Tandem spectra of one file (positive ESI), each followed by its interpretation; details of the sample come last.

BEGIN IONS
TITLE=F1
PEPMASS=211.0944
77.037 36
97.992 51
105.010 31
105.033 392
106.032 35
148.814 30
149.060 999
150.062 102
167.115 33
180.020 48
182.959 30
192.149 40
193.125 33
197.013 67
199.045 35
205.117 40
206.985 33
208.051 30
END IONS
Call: Best ion formula, uncertain: C9H16NaO4+. Another ion of the same compound would help confirm this. Elutes at 54 s.

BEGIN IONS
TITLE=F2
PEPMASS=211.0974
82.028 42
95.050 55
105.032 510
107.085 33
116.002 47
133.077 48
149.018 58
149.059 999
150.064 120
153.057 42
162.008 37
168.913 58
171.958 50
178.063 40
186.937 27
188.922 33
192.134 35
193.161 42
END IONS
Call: [M+H]+ of C11H14O4, probably 2-(2-Hydroxyethoxy)ethyl benzoate, O=C(OCCOCCO)c1ccccc1. Likely class: Benzene and substituted derivatives. This scan alone may not settle the call. (p = 0.77). Elutes at 62 s.
Peaks: 149.059 C9H9O2+ (piece *CCOC(=O)c1ccccc1)
Possible structures for C11H14O4 [M+H]+ (probability): 2-(2-Hydroxyethoxy)ethyl benzoate, O=C(OCCOCCO)c1ccccc1, p=77% | none of these, p=23%

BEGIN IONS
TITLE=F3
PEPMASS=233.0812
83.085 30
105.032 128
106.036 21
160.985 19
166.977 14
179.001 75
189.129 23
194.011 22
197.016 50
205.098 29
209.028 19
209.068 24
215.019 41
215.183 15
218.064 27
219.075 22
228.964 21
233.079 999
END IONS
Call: Best ion formula, uncertain: C13H13O4+. This scan alone may not settle the call. Elutes at 69 s.

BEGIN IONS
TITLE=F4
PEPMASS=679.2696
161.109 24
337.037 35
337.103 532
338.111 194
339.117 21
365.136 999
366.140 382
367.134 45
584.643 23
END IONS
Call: Formula candidates: C32H43N2O14+ (73% of fragment height). Elutes at 80 s.

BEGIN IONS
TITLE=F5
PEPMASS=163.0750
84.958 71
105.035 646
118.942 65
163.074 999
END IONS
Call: Best ion formula, uncertain: C10H11O2+. Elutes at 95 s.

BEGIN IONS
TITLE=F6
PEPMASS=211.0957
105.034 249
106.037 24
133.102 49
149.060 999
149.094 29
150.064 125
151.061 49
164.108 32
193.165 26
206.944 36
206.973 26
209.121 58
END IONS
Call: [M+H]+ of C11H14O4, probably 2-(2-Hydroxyethoxy)ethyl benzoate, O=C(OCCOCCO)c1ccccc1. Likely class: Benzene and substituted derivatives. This scan alone may not settle the call. (p = 0.77). Elutes at 101 s.
Peaks: 105.034 C7H5O+ benzoyl | 149.060 C9H9O2+ (piece *CCOC(=O)c1ccccc1)
Possible structures for C11H14O4 [M+H]+ (probability): 2-(2-Hydroxyethoxy)ethyl benzoate, O=C(OCCOCCO)c1ccccc1, p=77% | none of these, p=23%

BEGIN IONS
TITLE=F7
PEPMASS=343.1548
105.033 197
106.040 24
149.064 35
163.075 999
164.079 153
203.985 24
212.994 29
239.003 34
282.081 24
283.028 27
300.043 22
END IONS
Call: Tentatively Di(propylene glycol) dibenzoate, CC(COCC(C)OC(=O)c1ccccc1)OC(=O)c1ccccc1 or a related isomer (C20H22O5, [M+H]+). This scan alone may not settle the call. (p = 0.68). Elutes at 112 s.
Peaks: 105.033 C7H5O+ | 163.075 C10H11O2+
Possible structures for C20H22O5 [M+H]+ (probability): Di(propylene glycol) dibenzoate, CC(COCC(C)OC(=O)c1ccccc1)OC(=O)c1ccccc1, p=39% | 2-(2-benzoyloxypropoxy)propyl benzoate, CC(COC(=O)c1ccccc1)OCC(C)OC(=O)c1ccccc1, p=8% | 3-(3-benzoyloxypropoxy)propyl benzoate, O=C(OCCCOCCCOC(=O)c1ccccc1)c1ccccc1, p=7% | none of these, p=46%

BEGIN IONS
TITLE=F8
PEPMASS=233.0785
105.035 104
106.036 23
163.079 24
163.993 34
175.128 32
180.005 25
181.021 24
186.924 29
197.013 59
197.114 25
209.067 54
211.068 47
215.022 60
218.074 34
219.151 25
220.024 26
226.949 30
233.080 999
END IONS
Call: The ion is C11H14NaO4+. Another ion of the same compound would help confirm this. Elutes at 115 s.

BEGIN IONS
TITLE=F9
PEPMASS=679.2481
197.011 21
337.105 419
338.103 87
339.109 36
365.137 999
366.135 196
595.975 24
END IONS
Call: Best ion formula, uncertain: C35H35N8O5S+. This scan alone may not settle the call. (p = 0.63). Elutes at 117 s.
Possible structures for C35H34N8O5S [M+H]+ (probability): [C-]#[N+]C(=Cc1cc2c(s1)-c1ccc(N(C)CCOC(=O)NCc3ccc(COc4nc(N)nc5nc[nH]c45)cc3)cc1C2(C)C)C(=O)OC, p=17% | COC(=O)C(C#N)=Cc1cc2c(s1)-c1ccc(N(C)CCOC(=O)NCc3ccc(COc4nc(N)nc5nc[nH]c45)cc3)cc1C2(C)C, p=8% | none of these, p=75%

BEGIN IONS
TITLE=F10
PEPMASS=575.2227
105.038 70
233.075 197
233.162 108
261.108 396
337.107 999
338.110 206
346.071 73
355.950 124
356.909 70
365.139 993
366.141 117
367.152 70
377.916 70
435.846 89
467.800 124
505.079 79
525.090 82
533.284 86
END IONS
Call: Formula candidates: C28H35N2O11+ (56% of fragment height). Elutes at 124 s.

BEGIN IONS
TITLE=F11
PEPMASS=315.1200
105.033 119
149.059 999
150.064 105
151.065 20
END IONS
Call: Best ion formula, uncertain: C16H20NaO5+. Another ion of the same compound would help confirm this. (p = 0.85). Elutes at 127 s.
Peaks: 105.033 C7H5O+ | 149.059 C9H9O2+

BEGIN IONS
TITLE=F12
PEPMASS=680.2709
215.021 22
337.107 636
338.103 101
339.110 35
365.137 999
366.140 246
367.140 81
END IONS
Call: Formula candidates: C36H42NO12+ (77% of fragment height). Elutes at 143 s.

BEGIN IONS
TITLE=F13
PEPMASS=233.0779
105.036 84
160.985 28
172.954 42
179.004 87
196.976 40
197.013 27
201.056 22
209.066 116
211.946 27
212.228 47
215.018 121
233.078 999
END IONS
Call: Best ion formula, uncertain: C11H14NaO4+. Another ion of the same compound would help confirm this. Elutes at 158 s.

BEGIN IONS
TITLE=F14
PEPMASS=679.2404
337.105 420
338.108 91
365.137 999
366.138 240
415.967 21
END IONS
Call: Best ion formula, uncertain: C35H35N8O5S+. This scan alone may not settle the call. (p = 0.59). Elutes at 171 s.
Possible structures for C35H34N8O5S [M+H]+ (probability): [C-]#[N+]C(=Cc1cc2c(s1)-c1ccc(N(C)CCOC(=O)NCc3ccc(COc4nc(N)nc5nc[nH]c45)cc3)cc1C2(C)C)C(=O)OC, p=11% | COC(=O)C(C#N)=Cc1cc2c(s1)-c1ccc(N(C)CCOC(=O)NCc3ccc(COc4nc(N)nc5nc[nH]c45)cc3)cc1C2(C)C, p=6% | none of these, p=83%

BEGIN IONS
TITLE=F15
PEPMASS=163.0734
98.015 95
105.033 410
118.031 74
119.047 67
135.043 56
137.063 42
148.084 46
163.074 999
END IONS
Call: Not annotated. Elutes at 185 s.

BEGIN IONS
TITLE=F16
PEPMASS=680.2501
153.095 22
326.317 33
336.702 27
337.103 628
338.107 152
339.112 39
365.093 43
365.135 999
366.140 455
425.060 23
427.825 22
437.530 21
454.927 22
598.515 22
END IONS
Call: Best ion formula, uncertain: C35H35N8O5S+. The selected precursor is its M+1 isotope peak. (p = 0.54). Elutes at 188 s.

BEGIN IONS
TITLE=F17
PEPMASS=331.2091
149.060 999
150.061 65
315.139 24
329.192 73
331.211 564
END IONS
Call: Unassigned. Elutes at 190 s.

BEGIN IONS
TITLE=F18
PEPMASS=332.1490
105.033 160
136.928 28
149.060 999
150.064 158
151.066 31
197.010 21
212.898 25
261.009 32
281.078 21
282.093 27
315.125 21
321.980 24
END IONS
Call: [M+NH4]+ of C18H18O5, probably Diethylene glycol dibenzoate, O=C(OCCOCCOC(=O)c1ccccc1)c1ccccc1. This scan alone may not settle the call. (p = 0.72). Elutes at 194 s.
Peaks: 105.033 C7H5O+ benzoyl | 149.060 C9H9O2+ (piece *CCOC(=O)c1ccccc1)
Possible structures for C18H18O5 [M+NH4]+ (probability): Diethylene glycol dibenzoate, O=C(OCCOCCOC(=O)c1ccccc1)c1ccccc1, p=72% | none of these, p=28%

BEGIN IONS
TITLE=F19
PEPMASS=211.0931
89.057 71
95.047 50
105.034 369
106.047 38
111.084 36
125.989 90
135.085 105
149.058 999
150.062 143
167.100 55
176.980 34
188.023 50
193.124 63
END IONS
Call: Best ion formula, uncertain: C9H16NaO4+. This spectrum alone may not be enough to confirm it. (p = 0.55). Elutes at 205 s.
Peaks: 95.047 C4H8NaO+ | 105.034 C7H5O+ | 149.058 C7H10NaO2+ (C2H6O2 lost)

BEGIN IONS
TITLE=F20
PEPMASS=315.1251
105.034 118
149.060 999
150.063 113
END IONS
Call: [M+H]+ of C18H18O5; best candidate, uncertain: Diethylene glycol dibenzoate, O=C(OCCOCCOC(=O)c1ccccc1)c1ccccc1. (p = 0.62). Elutes at 207 s.
Peaks: 105.034 C7H5O+ | 149.060 C9H9O2+
Possible structures for C18H18O5 [M+H]+ (probability): Diethylene glycol dibenzoate, O=C(OCCOCCOC(=O)c1ccccc1)c1ccccc1, p=62% | none of these, p=38%

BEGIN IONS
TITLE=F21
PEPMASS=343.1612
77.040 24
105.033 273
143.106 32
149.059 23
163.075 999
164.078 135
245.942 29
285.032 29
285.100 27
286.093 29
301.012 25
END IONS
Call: Best ion formula, uncertain: C17H24N2NaO4+. This scan alone may not settle the call. (p = 0.75). Elutes at 211 s.
Peaks: 105.033 C7H5O+ | 163.075 C10H11O2+

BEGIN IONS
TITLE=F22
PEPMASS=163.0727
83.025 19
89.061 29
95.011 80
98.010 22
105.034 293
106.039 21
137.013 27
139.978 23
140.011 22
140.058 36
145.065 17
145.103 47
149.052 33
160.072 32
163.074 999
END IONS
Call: Mass differences fit C5H8 to 95.011. Formula candidates: C8H12NaO2+ (35% of fragment height). Elutes at 217 s.

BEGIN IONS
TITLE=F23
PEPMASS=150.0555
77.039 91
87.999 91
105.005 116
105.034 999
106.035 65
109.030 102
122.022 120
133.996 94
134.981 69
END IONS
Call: The ion is C8H8NO2+. This scan alone may not settle the call. (p = 0.95). Elutes at 219 s.
Peaks: 77.039 C6H5+ (C2H3NO2 lost) | 105.034 C7H5O+ (CH3NO lost)

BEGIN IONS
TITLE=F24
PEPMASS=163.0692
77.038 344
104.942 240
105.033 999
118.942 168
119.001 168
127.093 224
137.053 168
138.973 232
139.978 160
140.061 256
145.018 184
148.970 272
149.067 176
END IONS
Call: Mass differences fit HCl to 127.093. Elutes at 221 s.

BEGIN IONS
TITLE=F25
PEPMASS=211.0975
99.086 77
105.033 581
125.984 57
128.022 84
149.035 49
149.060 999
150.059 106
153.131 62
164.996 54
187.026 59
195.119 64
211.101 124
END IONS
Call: Likely formula C11H14O4 ([M+H]+, ion C11H15O4+). This scan alone may not settle the call. (p = 0.78). Elutes at 227 s.
Peaks: 105.033 C7H5O+ | 149.060 C9H9O2+ (C2H6O2 lost)
Possible structures for C11H14O4 [M+H]+ (probability): 2-(2-Hydroxyethoxy)ethyl benzoate, O=C(OCCOCCO)c1ccccc1, p=40% | none of these, p=60%

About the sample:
MS platform: maXis
Run type: blank
Data set: Danone fermentation study
Repository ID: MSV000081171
